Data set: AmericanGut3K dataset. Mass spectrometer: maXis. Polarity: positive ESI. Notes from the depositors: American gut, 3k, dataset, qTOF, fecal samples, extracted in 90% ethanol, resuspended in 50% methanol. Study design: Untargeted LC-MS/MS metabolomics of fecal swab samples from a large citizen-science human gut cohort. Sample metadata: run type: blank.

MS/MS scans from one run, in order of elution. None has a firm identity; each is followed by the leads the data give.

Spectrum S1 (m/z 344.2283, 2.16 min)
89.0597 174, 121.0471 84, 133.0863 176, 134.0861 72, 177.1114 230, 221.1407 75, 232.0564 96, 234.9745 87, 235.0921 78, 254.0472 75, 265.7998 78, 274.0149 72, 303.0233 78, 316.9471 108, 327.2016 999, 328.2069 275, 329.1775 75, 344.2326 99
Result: Likely heptaethylene glycol, OCCOCCOCCOCCOCCOCCOCCO (C14H30O8, [M+NH4]+). A better scan would help confirm this. Estimated probability 0.87.
Ranked candidates for C14H30O8 [M+NH4]+: heptaethylene glycol, OCCOCCOCCOCCOCCOCCOCCO (0.87) | something else (0.13)

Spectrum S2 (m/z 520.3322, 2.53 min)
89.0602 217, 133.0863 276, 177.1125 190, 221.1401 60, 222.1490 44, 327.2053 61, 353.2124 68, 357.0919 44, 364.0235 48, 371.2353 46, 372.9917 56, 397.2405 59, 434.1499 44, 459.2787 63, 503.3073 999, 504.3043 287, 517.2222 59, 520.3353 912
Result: [M+NH4]+ of C22H46O12; best candidate, uncertain: undecaethylene glycol, OCCOCCOCCOCCOCCOCCOCCOCCOCCOCCOCCO. The call may need more than this one scan. Estimated probability 0.50.
Ranked candidates for C22H46O12 [M+NH4]+: undecaethylene glycol, OCCOCCOCCOCCOCCOCCOCCOCCOCCOCCOCCO (0.50) | something else (0.50)

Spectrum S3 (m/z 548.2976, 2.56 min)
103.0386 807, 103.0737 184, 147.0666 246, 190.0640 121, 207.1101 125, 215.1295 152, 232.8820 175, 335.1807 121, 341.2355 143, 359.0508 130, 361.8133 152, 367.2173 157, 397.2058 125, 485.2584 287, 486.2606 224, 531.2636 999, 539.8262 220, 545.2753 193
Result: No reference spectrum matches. No formula scored well. Small ions: 103.0386 C4H7O3+.

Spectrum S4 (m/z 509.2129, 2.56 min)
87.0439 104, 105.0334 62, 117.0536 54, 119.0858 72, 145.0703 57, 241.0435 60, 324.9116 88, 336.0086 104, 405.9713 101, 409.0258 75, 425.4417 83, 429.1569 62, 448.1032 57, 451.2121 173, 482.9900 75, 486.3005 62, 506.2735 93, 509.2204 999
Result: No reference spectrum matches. No formula scored well. Small ions: 119.0858 C9H11+, 117.0536 C5H9O3+, 87.0439 C4H7O2+.

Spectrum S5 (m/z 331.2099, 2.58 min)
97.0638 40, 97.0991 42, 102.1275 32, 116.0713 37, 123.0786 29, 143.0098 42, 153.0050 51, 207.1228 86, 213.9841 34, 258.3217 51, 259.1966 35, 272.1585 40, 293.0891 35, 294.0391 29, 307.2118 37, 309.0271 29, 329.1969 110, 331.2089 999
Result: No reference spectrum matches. No formula scored well. Small ions: 116.0713 C5H10NO2+, 102.1275 C6H16N+.

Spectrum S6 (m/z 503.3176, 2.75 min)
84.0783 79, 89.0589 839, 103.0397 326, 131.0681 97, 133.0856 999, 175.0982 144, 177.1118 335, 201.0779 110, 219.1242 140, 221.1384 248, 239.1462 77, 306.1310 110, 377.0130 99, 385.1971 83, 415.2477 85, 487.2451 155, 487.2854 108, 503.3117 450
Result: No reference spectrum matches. No formula scored well. Small ions: 103.0397 C4H7O3+, 89.0589 C4H9O2+.

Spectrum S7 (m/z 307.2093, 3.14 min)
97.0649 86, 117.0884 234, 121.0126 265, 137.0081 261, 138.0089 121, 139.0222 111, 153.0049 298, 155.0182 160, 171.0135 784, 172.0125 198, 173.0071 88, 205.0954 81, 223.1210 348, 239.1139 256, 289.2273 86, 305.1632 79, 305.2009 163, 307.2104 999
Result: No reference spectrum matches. No formula scored well. Small ions: 97.0649 C6H9O+.

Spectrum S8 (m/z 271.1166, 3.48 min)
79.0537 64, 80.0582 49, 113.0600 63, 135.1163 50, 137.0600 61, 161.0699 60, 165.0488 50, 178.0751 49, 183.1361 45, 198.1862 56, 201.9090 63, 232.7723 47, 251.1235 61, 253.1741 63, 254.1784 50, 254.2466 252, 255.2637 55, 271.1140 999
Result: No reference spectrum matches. No formula scored well. Small ions: 135.1163 C10H15+, 113.0600 C6H9O2+, 79.0537 C6H7+.

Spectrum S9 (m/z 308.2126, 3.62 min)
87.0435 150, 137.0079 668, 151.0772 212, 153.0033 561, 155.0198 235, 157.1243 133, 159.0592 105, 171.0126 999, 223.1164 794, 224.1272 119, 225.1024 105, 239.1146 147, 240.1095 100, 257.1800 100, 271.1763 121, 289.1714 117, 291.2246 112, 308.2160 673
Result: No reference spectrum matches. No formula scored well. Small ions: 87.0435 C4H7O2+.

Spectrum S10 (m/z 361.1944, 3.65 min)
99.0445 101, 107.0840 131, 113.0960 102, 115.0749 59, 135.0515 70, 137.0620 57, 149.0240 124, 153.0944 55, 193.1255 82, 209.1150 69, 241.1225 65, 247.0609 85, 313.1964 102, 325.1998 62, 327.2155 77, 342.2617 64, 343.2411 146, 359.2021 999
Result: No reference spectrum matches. No formula scored well. Small ions: 99.0445 C5H7O2+.

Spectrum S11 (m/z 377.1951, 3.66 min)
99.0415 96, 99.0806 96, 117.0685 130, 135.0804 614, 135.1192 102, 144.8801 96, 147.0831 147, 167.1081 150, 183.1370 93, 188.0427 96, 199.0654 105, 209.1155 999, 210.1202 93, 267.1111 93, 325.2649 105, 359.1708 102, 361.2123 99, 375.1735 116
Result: [M+H]+ of C21H28O6; best candidate, uncertain: Bisphenol A bis(2,3-dihydroxypropyl) ether, CC(C)(c1ccc(OCC(O)CO)cc1)c1ccc(OCC(O)CO)cc1. Estimated probability 0.60.
Ranked candidates for C21H28O6 [M+H]+: Bisphenol A bis(2,3-dihydroxypropyl) ether, CC(C)(c1ccc(OCC(O)CO)cc1)c1ccc(OCC(O)CO)cc1 (0.60) | CC(C)(c1ccc(OCCOCO)cc1)c1ccc(OCCOCO)cc1 (0.05) | CC(C)(c1ccccc1OCC(O)CO)c1ccccc1OCC(O)CO (0.04) | something else (0.31)

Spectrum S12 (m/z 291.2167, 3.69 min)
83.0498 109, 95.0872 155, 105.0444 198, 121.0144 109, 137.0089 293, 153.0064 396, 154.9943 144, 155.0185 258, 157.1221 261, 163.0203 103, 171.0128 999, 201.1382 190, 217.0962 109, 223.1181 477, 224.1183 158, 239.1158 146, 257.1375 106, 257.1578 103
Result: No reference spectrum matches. No formula scored well. Small ions: 105.0444 C6H5N2+, 83.0498 C5H7O+.

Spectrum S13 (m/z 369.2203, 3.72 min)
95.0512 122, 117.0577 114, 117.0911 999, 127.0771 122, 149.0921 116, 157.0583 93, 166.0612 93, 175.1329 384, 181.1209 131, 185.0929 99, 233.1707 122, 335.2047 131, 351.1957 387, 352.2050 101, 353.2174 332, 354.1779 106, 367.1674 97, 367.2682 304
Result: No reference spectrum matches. No formula scored well. Small ions: 117.0911 C6H13O2+.

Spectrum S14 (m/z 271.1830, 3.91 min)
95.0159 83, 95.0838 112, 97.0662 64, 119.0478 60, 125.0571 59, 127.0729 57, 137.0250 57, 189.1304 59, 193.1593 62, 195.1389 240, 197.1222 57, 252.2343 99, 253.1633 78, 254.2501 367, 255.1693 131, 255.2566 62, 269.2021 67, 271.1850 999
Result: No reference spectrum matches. No formula scored well.

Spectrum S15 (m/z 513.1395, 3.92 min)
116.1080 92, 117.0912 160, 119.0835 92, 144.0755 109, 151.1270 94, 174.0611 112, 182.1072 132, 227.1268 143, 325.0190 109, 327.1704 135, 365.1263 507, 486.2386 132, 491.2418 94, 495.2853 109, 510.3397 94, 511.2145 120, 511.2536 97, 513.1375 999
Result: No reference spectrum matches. No formula scored well. Small ions: 144.0755 C5H10N3O2+, 117.0912 C6H13O2+.

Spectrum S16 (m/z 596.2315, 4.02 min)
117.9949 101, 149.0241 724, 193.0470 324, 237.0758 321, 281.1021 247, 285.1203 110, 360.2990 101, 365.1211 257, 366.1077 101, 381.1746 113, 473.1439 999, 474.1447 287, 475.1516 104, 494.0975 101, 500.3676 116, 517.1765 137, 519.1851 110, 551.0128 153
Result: Tentative composition C28H38NO13+. Another ion of the same compound would help confirm this. Much of the strong signal is not assigned to this ion.

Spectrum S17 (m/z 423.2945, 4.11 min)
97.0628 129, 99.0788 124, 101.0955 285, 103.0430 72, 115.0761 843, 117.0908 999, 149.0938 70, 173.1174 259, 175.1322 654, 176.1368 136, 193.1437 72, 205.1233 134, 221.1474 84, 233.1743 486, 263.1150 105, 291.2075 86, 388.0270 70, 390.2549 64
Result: Likely formula C21H42O8 ([M+H]+, ion C21H43O8+). A better scan would help confirm this. Estimated probability 0.75.

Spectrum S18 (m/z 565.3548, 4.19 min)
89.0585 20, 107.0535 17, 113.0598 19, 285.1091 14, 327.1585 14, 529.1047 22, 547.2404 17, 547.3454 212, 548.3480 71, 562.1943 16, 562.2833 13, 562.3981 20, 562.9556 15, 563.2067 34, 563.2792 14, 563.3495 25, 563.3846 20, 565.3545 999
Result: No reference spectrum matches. No formula scored well. Neutral losses: H2O to 547.3454. Small ions: 113.0598 C6H9O2+.

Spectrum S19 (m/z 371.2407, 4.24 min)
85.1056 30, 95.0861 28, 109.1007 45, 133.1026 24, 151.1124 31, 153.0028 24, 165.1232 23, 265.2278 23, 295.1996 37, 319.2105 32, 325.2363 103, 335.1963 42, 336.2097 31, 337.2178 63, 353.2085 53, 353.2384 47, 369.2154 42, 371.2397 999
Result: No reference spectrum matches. No formula scored well. Neutral losses: CH2O2 to 325.2363. Small ions: 151.1124 C10H15O+, 109.1007 C8H13+, 95.0861 C7H11+.

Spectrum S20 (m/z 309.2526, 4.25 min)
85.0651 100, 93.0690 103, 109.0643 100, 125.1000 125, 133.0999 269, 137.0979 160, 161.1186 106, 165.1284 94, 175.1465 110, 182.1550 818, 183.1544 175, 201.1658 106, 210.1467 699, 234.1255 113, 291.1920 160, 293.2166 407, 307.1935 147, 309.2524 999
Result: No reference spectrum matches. No formula scored well. Small ions: 93.0690 C7H9+, 85.0651 C5H9O+.

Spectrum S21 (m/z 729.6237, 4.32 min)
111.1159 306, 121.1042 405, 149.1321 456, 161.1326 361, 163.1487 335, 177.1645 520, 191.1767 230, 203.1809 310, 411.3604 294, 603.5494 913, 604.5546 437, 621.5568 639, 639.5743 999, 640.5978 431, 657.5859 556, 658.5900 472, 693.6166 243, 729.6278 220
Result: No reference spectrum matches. No formula scored well. Small ions: 163.1487 C12H19+, 161.1326 C12H17+, 149.1321 C11H17+.

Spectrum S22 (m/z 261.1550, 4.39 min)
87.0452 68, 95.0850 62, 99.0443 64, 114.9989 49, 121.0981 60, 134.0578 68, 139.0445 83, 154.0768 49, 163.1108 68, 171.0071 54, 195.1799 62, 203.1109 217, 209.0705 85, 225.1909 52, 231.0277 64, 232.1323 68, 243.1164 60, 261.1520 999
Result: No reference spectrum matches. No formula scored well. Small ions: 95.0850 C7H11+.

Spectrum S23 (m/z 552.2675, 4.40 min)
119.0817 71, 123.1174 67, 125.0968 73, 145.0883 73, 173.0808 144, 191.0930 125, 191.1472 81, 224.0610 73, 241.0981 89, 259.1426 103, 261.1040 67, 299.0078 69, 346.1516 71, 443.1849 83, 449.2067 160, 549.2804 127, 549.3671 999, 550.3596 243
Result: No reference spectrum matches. No formula scored well. Small ions: 125.0968 C8H13O+, 123.1174 C9H15+.

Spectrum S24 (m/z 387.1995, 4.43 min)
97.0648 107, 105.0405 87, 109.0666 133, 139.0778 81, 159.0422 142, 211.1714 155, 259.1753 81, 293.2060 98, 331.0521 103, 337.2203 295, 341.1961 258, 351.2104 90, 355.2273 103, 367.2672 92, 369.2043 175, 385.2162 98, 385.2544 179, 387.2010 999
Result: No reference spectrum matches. No formula scored well. Small ions: 97.0648 C6H9O+.

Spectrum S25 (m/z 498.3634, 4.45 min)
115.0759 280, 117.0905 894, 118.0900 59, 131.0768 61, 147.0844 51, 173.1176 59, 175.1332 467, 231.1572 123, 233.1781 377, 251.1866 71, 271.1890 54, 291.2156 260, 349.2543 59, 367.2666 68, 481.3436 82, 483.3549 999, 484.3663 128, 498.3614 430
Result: Tentative composition C24H52NO9+. Another ion of the same compound would help confirm this. Estimated probability 0.88.
